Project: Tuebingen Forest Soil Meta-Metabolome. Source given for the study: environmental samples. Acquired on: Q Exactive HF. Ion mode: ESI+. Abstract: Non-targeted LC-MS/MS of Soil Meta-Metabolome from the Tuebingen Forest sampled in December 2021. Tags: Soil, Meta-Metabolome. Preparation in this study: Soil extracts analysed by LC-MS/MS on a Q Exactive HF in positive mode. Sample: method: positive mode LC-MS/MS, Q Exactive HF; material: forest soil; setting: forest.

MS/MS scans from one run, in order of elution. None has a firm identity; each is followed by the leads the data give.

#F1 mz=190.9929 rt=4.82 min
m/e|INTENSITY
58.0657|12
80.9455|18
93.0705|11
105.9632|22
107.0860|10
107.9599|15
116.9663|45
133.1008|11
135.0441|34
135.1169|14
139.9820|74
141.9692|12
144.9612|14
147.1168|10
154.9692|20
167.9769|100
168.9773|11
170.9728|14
Reads as inorganic or metal-containing ion.

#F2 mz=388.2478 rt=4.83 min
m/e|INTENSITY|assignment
58.0658|47|C3H8N+
60.0451|17|C2H6NO+
74.0970|54|C4H12N+
107.0857|22|C8H11+
145.1009|17|
147.0806|34|C10H11O+
149.0959|18|C10H13O+
197.1324|19|C15H17+ loss of C8H17NO4
251.1785|19|
253.1947|95|C19H25+ loss of C4H9NO4
267.1744|32|C19H23O+ loss of C4H11NO3
269.1900|35|C19H25O+ loss of C4H9NO3
271.2041|20|
285.1841|42|
313.2164|19|C21H29O2+ loss of C2H5NO2
329.1741|58|C20H25O4+ loss of C3H9N
329.2120|31|C21H29O3+ loss of C2H5NO
388.2480|100|precursor
Ion formula probably C23H34NO4+. A better scan would help confirm this.
Chance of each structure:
Chejuenolide A, CC(=O)NC1C=C(C)C=CC(O)CC=C(C)C=CC(O)CC=C(C)C(=O)C1C as [M+H]+ 0.09
CC(=O)OC1=CC=C2C3CC=C4CC(OC(C)=O)CCC4(C)C3CCC12C as [M+NH4]+ 0.03
not listed 0.88

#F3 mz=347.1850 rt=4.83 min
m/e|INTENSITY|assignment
74.0970|100|
93.0700|25|C7H9+
95.0859|27|C7H11+
107.0858|45|C8H11+
109.1014|30|C8H13+
119.0854|26|C9H11+
121.1009|24|
133.1009|26|
147.1163|24|
159.0802|23|C11H11O+ loss of C9H16O4
159.1172|28|
201.0908|60|C13H13O2+ loss of C7H14O3
257.1884|31|
283.1698|27|C19H23O2+ loss of CH2O2 + H2O
285.1843|40|C19H25O2+ loss of CH2O3
303.1947|51|C19H27O3+ loss of CO2
329.1730|33|
347.1827|35|precursor
Composition C20H27O5+; not identified further.

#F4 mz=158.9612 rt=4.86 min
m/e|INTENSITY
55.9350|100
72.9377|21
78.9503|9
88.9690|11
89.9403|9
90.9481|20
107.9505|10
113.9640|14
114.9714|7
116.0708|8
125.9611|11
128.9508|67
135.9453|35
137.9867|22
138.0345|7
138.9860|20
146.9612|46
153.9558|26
Reads as inorganic or metal-containing ion.

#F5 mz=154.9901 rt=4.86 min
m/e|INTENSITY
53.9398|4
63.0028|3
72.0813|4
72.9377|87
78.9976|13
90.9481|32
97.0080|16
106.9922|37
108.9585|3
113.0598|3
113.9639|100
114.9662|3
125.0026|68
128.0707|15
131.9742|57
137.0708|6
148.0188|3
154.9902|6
Likely iron adduct ion: FeC4H7N2O+.

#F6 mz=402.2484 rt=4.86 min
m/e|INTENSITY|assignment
57.0705|7|C4H9+
74.0970|100|
95.0857|5|C7H11+
107.0857|23|C8H11+
121.1012|6|
123.1166|5|C9H15+
131.0857|5|
137.0959|5|C9H13O+
149.0958|7|C10H13O+
159.1164|5|
167.1065|41|C10H15O2+
267.1725|6|
281.1528|7|
283.1674|6|
285.1853|7|C19H25O2+ loss of CH11NO5
303.1937|8|
331.1888|8|
349.2010|6|C20H29O5+ loss of 2 H2O + NH3
Ion formula probably C20H36NO7+.

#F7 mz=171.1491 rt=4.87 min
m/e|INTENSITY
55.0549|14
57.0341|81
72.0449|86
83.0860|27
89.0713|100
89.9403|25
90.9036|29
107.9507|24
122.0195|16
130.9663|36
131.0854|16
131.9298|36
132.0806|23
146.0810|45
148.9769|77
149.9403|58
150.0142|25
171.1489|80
Likely formula C9H18N2O ([M+H]+, ion C9H19N2O+). Much of the strong signal is not assigned to this ion.

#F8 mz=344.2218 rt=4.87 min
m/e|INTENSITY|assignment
74.0970|51|C4H12N+
95.0858|17|C7H11+
107.0856|29|C8H11+
109.1014|32|C8H13+
117.0699|37|C9H9+
119.0857|39|C9H11+
131.0856|34|
133.1013|32|
143.0853|19|C11H11+
145.1009|23|
157.1011|69|C12H13+ loss of C9H17NO3
183.1162|23|C14H15+ loss of C7H15NO3
239.1794|100|C18H23+ loss of C3H7NO3
269.1902|22|C19H25O+ loss of C2H5NO2
283.1679|25|
285.1843|58|C19H25O2+ loss of C2H5NO
301.1795|17|C19H25O3+ loss of C2H5N
344.2222|31|precursor
Likely formula C21H29NO3 ([M+H]+, ion C21H30NO3+).

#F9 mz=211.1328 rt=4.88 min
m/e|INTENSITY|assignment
69.0704|25|C5H9+ loss of C7H10O3
71.0500|13|C4H7O+ loss of C8H12O2
81.0703|20|C6H9+ loss of C6H10O3
95.0862|16|C7H11+ loss of C5H8O3
105.0707|11|C8H9+ loss of C4H10O3
107.0861|16|C8H11+ loss of C4H8O3
109.1017|11|C8H13+ loss of C4H6O3
111.0446|17|C6H7O2+ loss of C6H12O
123.0804|100|C8H11O+ loss of C4H8O2
124.0839|12|
125.0966|17|C8H13O+ loss of C4H6O2
151.1119|18|C10H15O+ loss of C2H4O2
153.0905|73|C9H13O2+ loss of C3H6O
155.0849|29|
157.1016|11|C12H13+ loss of 3 H2O
169.1014|12|
193.1225|11|C12H17O2+ loss of H2O
211.1331|69|precursor
Likely formula C12H18O3 ([M+H]+, ion C12H19O3+).

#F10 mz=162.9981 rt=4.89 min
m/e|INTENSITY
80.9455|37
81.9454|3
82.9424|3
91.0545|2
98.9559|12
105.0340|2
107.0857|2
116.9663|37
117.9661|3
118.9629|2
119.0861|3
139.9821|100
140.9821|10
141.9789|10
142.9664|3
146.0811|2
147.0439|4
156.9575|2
Reads as inorganic or metal-containing ion.

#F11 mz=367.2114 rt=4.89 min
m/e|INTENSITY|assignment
57.0704|15|C4H9+
74.0970|100|
81.0701|10|C6H9+
95.0856|8|C7H11+
107.0857|17|C8H11+
109.1011|11|C8H13+
119.0853|8|C9H11+
121.1012|9|
135.0800|11|C9H11O+
145.1012|8|
147.1165|12|
153.0910|41|C9H13O2+
159.1163|10|
229.1585|8|C16H21O+ loss of C4H10O5
269.1889|10|
293.1388|22|C16H21O5+ loss of C4H10O
315.1949|9|
367.2069|13|
Likely formula C20H30O6 ([M+H]+, ion C20H31O6+).

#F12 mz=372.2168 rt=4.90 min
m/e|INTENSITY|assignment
60.0450|8|C2H6NO+
71.0497|8|C4H7O+
107.0858|11|C8H11+
113.0963|8|C7H13O+
119.0856|9|C9H11+
131.0856|10|
147.0803|50|C10H11O+
187.1116|12|C13H15O+ loss of C9H15NO3
197.1324|10|C15H17+ loss of C7H13NO4
201.1636|100|C15H21+ loss of C7H9NO4
202.1671|13|
253.1947|29|C19H25+ loss of C3H5NO4
261.1481|6|C16H21O3+ loss of C6H9NO
269.1895|15|C19H25O+ loss of C3H5NO3
271.2051|32|C19H27O+ loss of C3H3NO3
312.2316|15|
315.1945|9|
332.2214|7|
Ion formula probably C22H30NO4+.

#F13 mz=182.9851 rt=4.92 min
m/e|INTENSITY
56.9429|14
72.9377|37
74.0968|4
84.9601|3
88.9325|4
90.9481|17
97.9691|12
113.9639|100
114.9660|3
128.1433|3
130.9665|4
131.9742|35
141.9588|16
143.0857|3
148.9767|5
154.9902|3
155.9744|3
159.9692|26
Reads as inorganic or metal-containing ion.

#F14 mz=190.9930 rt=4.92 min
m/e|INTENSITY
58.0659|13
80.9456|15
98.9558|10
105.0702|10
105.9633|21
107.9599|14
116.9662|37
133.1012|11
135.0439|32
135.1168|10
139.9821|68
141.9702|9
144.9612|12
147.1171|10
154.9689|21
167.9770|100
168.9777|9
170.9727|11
Reads as inorganic or metal-containing ion.

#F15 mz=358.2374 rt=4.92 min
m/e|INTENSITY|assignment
60.0450|16|C2H6NO+
74.0970|41|C4H12N+
95.0859|19|C7H11+
109.1015|19|C8H13+
131.0855|24|
133.1011|32|
155.0853|18|C12H11+
159.1166|38|
171.1170|20|
173.1326|31|
197.1322|21|C15H17+ loss of C7H15NO3
211.1477|33|C16H19+ loss of C6H13NO3
253.1946|100|C19H25+ loss of C3H7NO3
254.1984|22|
255.2104|17|C19H27+ loss of C3H5NO3
283.2053|19|C20H27O+ loss of C2H5NO2
299.1999|42|C20H27O2+ loss of C2H5NO
358.2369|24|precursor
Likely formula C22H31NO3 ([M+H]+, ion C22H32NO3+).

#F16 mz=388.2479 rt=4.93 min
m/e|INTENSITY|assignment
60.0450|20|C2H6NO+
74.0970|94|C4H12N+
107.0856|31|C8H11+
121.1011|32|
133.1009|23|
147.0804|20|C10H11O+
147.1166|20|
149.0961|26|C10H13O+
159.1173|24|
199.1483|25|C15H19+ loss of C8H15NO4
241.1953|100|C18H25+ loss of C5H9NO4
242.1976|20|
251.1788|29|C19H23+ loss of C4H11NO4
253.1944|34|C19H25+ loss of C4H9NO4
269.1899|49|C19H25O+ loss of C4H9NO3
301.2163|28|C20H29O2+ loss of C3H5NO2
346.1999|22|
388.2486|59|precursor
Ion formula probably C23H34NO4+.
Chance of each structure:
Chejuenolide A, CC(=O)NC1C=C(C)C=CC(O)CC=C(C)C=CC(O)CC=C(C)C(=O)C1C as [M+H]+ 0.14
CC(=O)OC1=CC=C2C3CC=C4CC(OC(C)=O)CCC4(C)C3CCC12C as [M+NH4]+ 0.04
CC(C=CC1=C(C)CCCC1(C)C)=CC=CC(C)=CC(=O)NC(CO)C(=O)O as [M+H]+ 0.03
not listed 0.79

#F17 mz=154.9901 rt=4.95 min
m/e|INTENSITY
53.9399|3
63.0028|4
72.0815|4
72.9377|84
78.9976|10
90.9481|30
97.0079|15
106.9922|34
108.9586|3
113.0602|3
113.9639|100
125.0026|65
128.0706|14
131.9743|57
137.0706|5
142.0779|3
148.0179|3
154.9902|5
Likely iron adduct ion: FeC4H7N2O+.

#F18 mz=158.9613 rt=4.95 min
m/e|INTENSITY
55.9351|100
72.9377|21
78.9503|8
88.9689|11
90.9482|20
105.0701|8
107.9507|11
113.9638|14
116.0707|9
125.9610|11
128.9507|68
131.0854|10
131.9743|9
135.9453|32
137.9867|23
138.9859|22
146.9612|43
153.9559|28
Reads as inorganic or metal-containing ion.

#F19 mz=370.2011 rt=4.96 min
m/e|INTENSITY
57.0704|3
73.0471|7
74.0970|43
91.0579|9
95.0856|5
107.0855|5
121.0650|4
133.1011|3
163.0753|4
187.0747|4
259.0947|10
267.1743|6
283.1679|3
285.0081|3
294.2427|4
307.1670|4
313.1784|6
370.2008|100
Low-mass fragments fit 121.0650 C8H9O+, 107.0855 C8H11+, 95.0856 C7H11+. No confident formula. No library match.

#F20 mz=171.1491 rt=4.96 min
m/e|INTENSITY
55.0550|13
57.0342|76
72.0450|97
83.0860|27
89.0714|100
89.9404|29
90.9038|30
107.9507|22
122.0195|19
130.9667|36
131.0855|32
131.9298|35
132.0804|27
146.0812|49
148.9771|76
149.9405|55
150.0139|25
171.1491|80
Likely formula C9H18N2O ([M+H]+, ion C9H19N2O+). Much of the strong signal is not assigned to this ion.

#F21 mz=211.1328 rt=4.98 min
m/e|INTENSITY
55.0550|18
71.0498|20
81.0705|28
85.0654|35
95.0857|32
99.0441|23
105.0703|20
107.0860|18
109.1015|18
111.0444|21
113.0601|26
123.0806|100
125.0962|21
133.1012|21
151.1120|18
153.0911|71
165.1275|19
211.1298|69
Losses from the precursor: CH2O2 to 165.1275, C2H4O2 to 151.1120. Low-mass fragments fit 165.1275 C11H17O+, 153.0911 C9H13O2+, 151.1120 C10H15O+, 125.0962 C8H13O+, 123.0806 C8H11O+, 113.0601 C6H9O2+, 111.0444 C6H7O2+, 109.1015 C8H13+, 107.0860 C8H11+, 105.0703 C8H9+, 99.0441 C5H7O2+, 95.0857 C7H11+. No confident formula. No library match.

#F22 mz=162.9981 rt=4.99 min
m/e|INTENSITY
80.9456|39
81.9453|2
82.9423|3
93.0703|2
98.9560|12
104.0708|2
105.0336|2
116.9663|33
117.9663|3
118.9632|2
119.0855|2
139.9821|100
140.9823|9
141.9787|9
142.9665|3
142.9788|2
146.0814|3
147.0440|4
Reads as inorganic or metal-containing ion.

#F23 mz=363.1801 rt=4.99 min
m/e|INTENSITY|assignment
74.0970|100|
81.0702|18|C6H9+
93.0702|13|C7H9+
95.0859|16|C7H11+
107.0859|34|C8H11+
109.1014|16|C8H13+
147.0804|14|C10H11O+
147.1170|15|
149.0961|14|C10H13O+
218.7970|17|
243.1742|19|C17H23O+ loss of C3H4O5
267.1393|22|
283.1694|20|C19H23O2+ loss of CH4O4
289.1796|86|C18H25O3+ loss of C2H2O3
299.1639|21|C19H23O3+ loss of CH2O2 + H2O
301.1810|16|
305.2481|14|
319.1910|19|C19H27O4+ loss of CO2
Composition C20H27O6+; not identified further.

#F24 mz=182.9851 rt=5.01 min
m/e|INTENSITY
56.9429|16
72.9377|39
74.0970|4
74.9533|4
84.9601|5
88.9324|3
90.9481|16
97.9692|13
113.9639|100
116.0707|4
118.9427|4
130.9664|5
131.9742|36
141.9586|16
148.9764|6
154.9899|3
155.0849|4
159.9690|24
Reads as inorganic or metal-containing ion.

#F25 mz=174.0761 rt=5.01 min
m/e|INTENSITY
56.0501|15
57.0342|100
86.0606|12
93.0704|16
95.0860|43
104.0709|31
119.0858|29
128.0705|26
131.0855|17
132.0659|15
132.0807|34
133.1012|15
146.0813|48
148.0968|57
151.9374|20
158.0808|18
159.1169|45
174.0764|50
Composition C7H12NO4+; not identified further.
